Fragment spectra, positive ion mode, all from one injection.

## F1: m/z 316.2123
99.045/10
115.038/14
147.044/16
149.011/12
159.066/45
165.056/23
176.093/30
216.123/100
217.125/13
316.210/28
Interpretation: [M+H]+ of C16H29NO5; a weak lead is COC(=O)CCC(=O)OCCN1C(C)(C)CC(O)CC1(C)C or something close to it. This scan alone may not settle the call. Elutes at 90 s.
Ranked candidates for C16H29NO5 [M+H]+: 0.32 COC(=O)CCC(=O)OCCN1C(C)(C)CC(O)CC1(C)C; 0.14 C=C(CC(=O)OC)OOCCN1C(C)(C)CC(O)CC1(C)C; 0.54 something else

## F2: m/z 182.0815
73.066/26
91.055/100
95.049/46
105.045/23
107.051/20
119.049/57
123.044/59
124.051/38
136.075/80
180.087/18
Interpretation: Precursor loses CH2O2 to 136.075. Fragment formulas: 136.075 C8H10NO+, 123.044 C7H7O2+, 119.049 C8H7O+, 95.049 C6H7O+, 91.055 C7H7+, 73.066 C4H9O+. Likely Tyrosine, NC(Cc1ccc(O)cc1)C(=O)O (C9H11NO3, [M+H]+). Elutes at 22 s.
Ranked candidates for C9H11NO3 [M+H]+: 0.87 Tyrosine, NC(Cc1ccc(O)cc1)C(=O)O; 0.13 something else

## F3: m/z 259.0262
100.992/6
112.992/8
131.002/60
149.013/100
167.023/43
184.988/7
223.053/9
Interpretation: Reads as metal adduct ion. Elutes at 10 s.

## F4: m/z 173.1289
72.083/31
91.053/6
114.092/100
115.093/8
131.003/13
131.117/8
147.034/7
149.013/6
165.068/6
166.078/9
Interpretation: Likely N-(4-acetamidobutyl)acetamide, CC(=O)NCCCCNC(C)=O (C8H16N2O2, [M+H]+). Class: Carboxylic acids and derivatives. This scan alone may not settle the call. Elutes at 28 s.
Ranked candidates for C8H16N2O2 [M+H]+: 0.72 N-(4-acetamidobutyl)acetamide, CC(=O)NCCCCNC(C)=O; 0.28 something else

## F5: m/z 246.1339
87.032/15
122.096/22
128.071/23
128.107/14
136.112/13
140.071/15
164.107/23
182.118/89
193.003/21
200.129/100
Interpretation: Precursor loses CH2O2 to 200.129, CH2O2 + H2O to 182.118. Fragments: 200.129 C10H18NO3+, 182.118 C10H16NO2+. [M+H]+ of C11H19NO5; a weak lead is CC(C)CC(C(=O)O)N1CC(O)CC1C(=O)O or something close to it. Elutes at 24 s.
Ranked candidates for C11H19NO5 [M+H]+: 0.42 CC(C)CC(C(=O)O)N1CC(O)CC1C(=O)O; 0.03 CC(=O)C(CCC(=O)O)NC(C(=O)O)C(C)C (in silico); 0.55 something else

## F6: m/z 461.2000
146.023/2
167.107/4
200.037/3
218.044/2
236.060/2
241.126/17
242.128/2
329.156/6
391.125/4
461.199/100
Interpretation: Ion formula C19H34NaO11+; adduct and structure open. This ion alone may not settle the call. Elutes at 174 s.

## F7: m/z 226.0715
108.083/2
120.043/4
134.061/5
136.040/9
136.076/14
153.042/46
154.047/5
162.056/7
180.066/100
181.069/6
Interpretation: Precursor loses CH2O2 to 180.066. Main product ions: 180.066 C9H10NO3+, 136.076 C8H10NO+. [M+H]+ of C10H11NO5; a weak lead is CC(Nc1cc(C(=O)O)ccc1O)C(=O)O or something close to it. Elutes at 100 s.
Ranked candidates for C10H11NO5 [M+H]+: 0.14 CC(Nc1cc(C(=O)O)ccc1O)C(=O)O; 0.86 something else

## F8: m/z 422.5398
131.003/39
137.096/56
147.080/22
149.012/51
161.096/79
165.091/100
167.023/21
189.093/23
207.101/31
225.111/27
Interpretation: Fragments with one fitting formula: 137.096 C9H13O+. Elutes at 191 s.

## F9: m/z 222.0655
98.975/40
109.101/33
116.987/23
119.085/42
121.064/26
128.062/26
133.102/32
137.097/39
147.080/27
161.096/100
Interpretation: Fragments with one fitting formula: 119.085 C9H11+. Elutes at 192 s.

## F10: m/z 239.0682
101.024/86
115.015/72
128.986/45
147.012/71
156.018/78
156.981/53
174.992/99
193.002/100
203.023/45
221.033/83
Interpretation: Fragments with one fitting formula: 101.024 C4H5O3+. Elutes at 97 s.

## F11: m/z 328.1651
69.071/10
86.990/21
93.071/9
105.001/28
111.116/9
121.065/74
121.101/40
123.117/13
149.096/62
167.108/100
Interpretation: Fragments with one fitting formula: 167.108 C10H15O2+, 149.096 C10H13O+, 123.117 C9H15+, 121.101 C9H13+, 121.065 C8H9O+. Candidate ion formulas, none certain: C18H22N3O3+ 0.10. Elutes at 199 s.

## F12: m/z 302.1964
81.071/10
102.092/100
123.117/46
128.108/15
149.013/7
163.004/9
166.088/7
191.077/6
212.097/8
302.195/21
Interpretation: Ion formula C15H28NO5+; adduct and structure open. This scan alone may not settle the call. Elutes at 48 s.
Ranked candidates for C15H27NO5 [M+H]+: 0.12 CC1(C)CC(OC(=O)CCC(=O)O)CC(C)(C)N1CCO; 0.88 something else

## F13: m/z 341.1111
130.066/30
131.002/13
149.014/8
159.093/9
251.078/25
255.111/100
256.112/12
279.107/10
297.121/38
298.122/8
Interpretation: Precursor loses CO2 to 297.121, C3H2O3 to 255.111. Peaks explained: 297.121 C15H18N2NaO3+, 255.111 C13H16N2NaO2+, 130.066 C9H8N+. C16H18N2NaO5+; most likely C16H18N2O5 as [M+Na]+. No structure assigned. Elutes at 249 s.
Ranked candidates for C16H18N2O5 [M+Na]+: 0.22 CCOC(=O)C(Cc1c[nH]c2ccccc12)NC(=O)CC(=O)O (in silico); 0.78 something else

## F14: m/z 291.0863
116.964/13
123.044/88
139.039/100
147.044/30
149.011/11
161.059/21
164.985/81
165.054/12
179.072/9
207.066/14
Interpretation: Tentative composition C15H15O6+. This ion alone may not settle the call. Elutes at 105 s.

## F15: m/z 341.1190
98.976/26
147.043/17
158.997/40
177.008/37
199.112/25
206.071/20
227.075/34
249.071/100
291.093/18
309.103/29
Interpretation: Reads as calcium adduct ion (CaC17H21N2O3+). Elutes at 114 s.

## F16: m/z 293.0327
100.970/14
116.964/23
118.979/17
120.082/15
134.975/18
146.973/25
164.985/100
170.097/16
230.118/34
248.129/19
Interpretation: Reads as iron adduct ion (FeC9H17O7+). Elutes at 94 s.

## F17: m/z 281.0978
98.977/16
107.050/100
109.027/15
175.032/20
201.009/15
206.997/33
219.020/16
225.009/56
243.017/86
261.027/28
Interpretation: Fragments with one fitting formula: 107.050 C7H7O+. Elutes at 218 s.

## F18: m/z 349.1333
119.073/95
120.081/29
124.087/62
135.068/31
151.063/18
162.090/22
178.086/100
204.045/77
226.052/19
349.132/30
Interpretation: [M+H]+ of C16H20N4O3S; a weak lead is Cc1cc(C)nc(NS(=O)(=O)c2ccc(NC(=O)C(C)C)cc2)n1 or something close to it. Class: Benzene and substituted derivatives. Elutes at 232 s.

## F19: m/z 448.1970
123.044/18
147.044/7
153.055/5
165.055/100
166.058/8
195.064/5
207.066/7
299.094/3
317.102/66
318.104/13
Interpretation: Tentative composition C23H30NO8+. Elutes at 183 s.

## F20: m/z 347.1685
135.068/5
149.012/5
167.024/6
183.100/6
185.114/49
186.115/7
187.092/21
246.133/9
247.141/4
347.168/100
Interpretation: Precursor loses C6H10O5 to 185.114. C14H28NaO8+; most likely C14H28O8 as [M+Na]+. No structure assigned. This scan alone may not settle the call. Elutes at 50 s.
Ranked candidates for C14H28O8 [M+Na]+: 0.30 CCCCOCCOCCOC1OC(CO)C(O)C(O)C1O; 0.70 something else

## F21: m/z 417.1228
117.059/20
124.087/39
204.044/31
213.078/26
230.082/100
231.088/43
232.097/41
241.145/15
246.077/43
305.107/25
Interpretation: C19H21N4O5S+; most likely C19H20N4O5S as [M+H]+. No structure assigned. Elutes at 225 s.

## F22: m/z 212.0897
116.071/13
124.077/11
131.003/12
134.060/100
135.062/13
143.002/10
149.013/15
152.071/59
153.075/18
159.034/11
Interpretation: Tentative composition C8H15NNaO4+. Elutes at 27 s.

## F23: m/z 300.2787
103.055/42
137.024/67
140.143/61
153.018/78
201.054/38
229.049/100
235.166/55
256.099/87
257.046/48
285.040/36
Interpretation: Unassigned. Elutes at 245 s.

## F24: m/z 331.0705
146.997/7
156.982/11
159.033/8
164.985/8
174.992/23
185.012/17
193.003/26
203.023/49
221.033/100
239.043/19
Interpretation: Reads as metal adduct ion. Elutes at 95 s.

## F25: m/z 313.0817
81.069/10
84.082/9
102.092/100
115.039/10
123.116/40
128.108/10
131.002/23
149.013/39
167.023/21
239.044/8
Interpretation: Reads as metal adduct ion. This scan alone may not settle the call. Elutes at 140 s.

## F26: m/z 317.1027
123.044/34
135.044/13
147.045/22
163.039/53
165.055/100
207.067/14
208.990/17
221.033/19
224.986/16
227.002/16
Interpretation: Fragment formulas: 165.055 C9H9O3+, 163.039 C9H7O3+. C17H17O6+; most likely C17H16O6 as [M+H]+. No structure assigned. Elutes at 125 s.

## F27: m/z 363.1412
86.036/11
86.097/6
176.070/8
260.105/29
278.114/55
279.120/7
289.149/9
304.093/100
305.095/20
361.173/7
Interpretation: Fragments with one fitting formula: 86.097 C5H12N+. Elutes at 40 s.

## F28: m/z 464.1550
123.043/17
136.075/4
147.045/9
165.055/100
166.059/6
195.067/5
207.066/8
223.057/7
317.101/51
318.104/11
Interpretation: Unknown. Elutes at 153 s.

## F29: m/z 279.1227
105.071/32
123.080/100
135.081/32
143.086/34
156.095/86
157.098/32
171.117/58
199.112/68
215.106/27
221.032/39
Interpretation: Precursor loses CH2O2 + H2O to 215.106. C15H19O5+; most likely C15H18O5 as [M+H]+. No structure assigned. Elutes at 113 s.

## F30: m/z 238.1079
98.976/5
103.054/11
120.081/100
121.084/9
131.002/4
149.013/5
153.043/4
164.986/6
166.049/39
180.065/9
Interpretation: [M+H]+ of C12H15NO4; best candidate, uncertain: N-lactoyl-phenylalanine, CC(O)C(=O)NC(Cc1ccccc1)C(=O)O. The call may need more than this one scan. Elutes at 191 s.
Ranked candidates for C12H15NO4 [M+H]+: 0.58 N-lactoyl-phenylalanine, CC(O)C(=O)NC(Cc1ccccc1)C(=O)O; 0.42 something else

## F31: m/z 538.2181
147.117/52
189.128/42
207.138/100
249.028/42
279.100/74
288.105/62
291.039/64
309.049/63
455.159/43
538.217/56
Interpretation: Fragments with one fitting formula: 147.117 C11H15+. Elutes at 170 s.

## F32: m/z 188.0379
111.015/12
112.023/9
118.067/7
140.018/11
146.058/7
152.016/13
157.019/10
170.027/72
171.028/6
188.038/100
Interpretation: Precursor loses H2O to 170.027, 2 H2O to 152.016. Tentative composition C7H10NO3S+. The call may need more than this one scan. Elutes at 34 s.
Ranked candidates for C7H9NO3S [M+H]+: 0.13 5-(2-hydroxyethyl)-4-methyl-1,3-thiazole-2-carboxylic acid, Cc1nc(C(=O)O)sc1CCO; 0.87 something else

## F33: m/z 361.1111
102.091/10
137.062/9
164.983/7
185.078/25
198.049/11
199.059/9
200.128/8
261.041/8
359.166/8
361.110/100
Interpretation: Precursor loses C6H10O5 to 199.059, C6H8O6 to 185.078. Tentative composition C13H22NaO10+. This scan alone may not settle the call. Elutes at 74 s.

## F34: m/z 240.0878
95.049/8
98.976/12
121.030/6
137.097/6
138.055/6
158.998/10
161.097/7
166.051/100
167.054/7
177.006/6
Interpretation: Fragments with one fitting formula: 138.055 C7H8NO2+, 95.049 C6H7O+. Candidate ion formulas, none certain: C11H14NO5+ 0.11. Elutes at 193 s.

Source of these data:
Source: Malus domestica
MS platform: maXis
Strain: Ribston Pippin
Material: apple cider
Tags: apple cider
